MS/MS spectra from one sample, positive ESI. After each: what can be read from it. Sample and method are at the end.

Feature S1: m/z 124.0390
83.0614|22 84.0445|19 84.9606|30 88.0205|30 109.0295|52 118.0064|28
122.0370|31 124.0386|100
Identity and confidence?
C6H6NO2+; most likely C6H5NO2 as [M+H]+. No structure assigned. Eluted at 53 s.

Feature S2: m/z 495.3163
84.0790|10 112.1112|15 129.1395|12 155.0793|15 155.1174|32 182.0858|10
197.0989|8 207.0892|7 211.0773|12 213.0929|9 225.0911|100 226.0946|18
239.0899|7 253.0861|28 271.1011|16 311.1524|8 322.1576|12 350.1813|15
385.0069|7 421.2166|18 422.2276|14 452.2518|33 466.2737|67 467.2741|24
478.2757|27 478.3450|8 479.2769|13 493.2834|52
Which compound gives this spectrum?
Fragments with one fitting formula: 129.1395 C7H17N2+, 112.1112 C7H14N+. No confident formula. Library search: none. Eluted at 143 s.

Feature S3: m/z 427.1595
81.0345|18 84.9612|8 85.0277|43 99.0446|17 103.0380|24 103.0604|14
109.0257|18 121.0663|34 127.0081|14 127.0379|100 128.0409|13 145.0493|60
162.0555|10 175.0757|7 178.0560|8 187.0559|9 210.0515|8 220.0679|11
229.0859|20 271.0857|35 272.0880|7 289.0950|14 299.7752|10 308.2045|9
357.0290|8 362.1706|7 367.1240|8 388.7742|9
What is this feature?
Ion formula probably C20H27O10+. Eluted at 150 s.
Peaks: 229.0859 C14H13O3+; 175.0757 C11H11O2+; 145.0493 C6H9O4+; 127.0379 C6H7O3+; 103.0380 C4H7O3+; 99.0446 C5H7O2+; 85.0277 C4H5O2+; 81.0345 C5H5O+
Possible structures for C20H26O10 [M+H]+ (probability): CC(=O)OCC1OC(OCCc2ccc(O)cc2)C(OC(C)=O)C(O)C1OC(C)=O: 0.15; none of these: 0.85

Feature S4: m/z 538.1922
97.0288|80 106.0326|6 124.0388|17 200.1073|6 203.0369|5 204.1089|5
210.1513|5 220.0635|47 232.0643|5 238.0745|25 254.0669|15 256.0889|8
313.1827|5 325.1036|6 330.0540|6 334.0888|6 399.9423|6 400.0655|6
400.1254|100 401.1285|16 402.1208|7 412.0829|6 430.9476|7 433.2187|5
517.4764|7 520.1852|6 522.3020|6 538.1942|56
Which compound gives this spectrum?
Ion formula probably C25H32NO12+. Eluted at 156 s.
Peaks: 538.1942 precursor; 520.1852 C25H30NO11+ loss of H2O; 402.1208 C20H20NO8+; 400.1254 C17H22NO10+; 254.0669 C11H12NO6+; 200.1073 C13H14NO+; 124.0388 C6H6NO2+; 97.0288 C5H5O2+
Possible structures for C25H31NO12 [M+H]+ (probability): O=C(OCC1(O)COC(OC2C(Oc3ccc(CCO)cc3)OC(CO)C(O)C2O)C1O)c1cccnc1: 0.23; O=C(OCC1(O)COC(OC2C(Oc3ccc(CCO)cc3)OC(CO)C(O)C2O)C1O)c1ccccn1: 0.16; none of these: 0.61

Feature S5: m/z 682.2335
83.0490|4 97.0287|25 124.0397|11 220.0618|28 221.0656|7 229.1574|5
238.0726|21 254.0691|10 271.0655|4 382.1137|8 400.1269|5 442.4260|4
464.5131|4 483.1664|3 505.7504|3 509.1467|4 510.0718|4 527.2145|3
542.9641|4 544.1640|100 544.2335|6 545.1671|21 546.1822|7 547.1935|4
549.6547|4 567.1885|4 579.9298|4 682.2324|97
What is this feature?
Ion formula probably C31H40NO16+. Eluted at 176 s.
Peaks: 682.2324 precursor; 546.1822 C23H32NO14+; 544.1640 C23H30NO14+; 509.1467 C20H29O15+; 400.1269 C17H22NO10+; 382.1137 C17H20NO9+; 238.0726 C11H12NO5+; 229.1574 C16H21O+; 220.0618 C11H10NO4+; 124.0397 C6H6NO2+; 97.0287 C5H5O2+; 83.0490 C5H7O+

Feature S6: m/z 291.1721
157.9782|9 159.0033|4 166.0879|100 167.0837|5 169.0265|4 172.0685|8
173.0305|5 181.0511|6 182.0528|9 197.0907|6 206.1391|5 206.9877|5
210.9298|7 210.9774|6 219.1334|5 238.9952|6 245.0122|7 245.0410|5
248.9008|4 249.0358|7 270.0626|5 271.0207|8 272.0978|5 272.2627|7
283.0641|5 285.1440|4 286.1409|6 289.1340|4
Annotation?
Ion formula probably C16H23N2O3+. This scan alone may not settle the call. Eluted at 212 s.

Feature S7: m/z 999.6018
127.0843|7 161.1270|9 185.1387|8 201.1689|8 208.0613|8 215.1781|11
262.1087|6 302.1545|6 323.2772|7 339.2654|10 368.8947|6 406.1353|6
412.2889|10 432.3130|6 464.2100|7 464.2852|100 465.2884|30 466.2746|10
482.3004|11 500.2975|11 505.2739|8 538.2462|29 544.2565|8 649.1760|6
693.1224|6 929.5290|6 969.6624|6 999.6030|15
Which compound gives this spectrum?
Ion formula probably C52H91N2O12S2+. Eluted at 252 s.
Peaks: 999.6030 precursor; 929.5290 C47H81N2O12S2+ loss of C5H10; 339.2654 C19H35N2O3+; 323.2772 C21H39S+; 302.1545 C21H20NO+; 262.1087 C14H16NO4+; 215.1781 C16H23+; 208.0613 C10H10NO4+; 201.1689 C12H25S+

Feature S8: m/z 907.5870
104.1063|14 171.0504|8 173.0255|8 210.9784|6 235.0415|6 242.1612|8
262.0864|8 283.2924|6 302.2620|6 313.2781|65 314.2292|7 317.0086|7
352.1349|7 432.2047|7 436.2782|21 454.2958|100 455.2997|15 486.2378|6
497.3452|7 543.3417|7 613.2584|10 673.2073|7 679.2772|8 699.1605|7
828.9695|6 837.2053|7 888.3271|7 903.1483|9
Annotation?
Ion formula probably C42H89N2O14P2+. This scan alone may not settle the call. Eluted at 361 s.
Peaks: 262.0864 C17H12NO2+; 171.0504 C4H11O7+; 104.1063 C5H14NO+

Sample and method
Organism: Homo sapiens
Acquired on: impact
Extract: ethanol-water (9:1)
Clinical group: healthy
Time: day 18
Material: feces
Method: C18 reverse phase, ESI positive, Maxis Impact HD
Study: Malawi Legume Study
Repository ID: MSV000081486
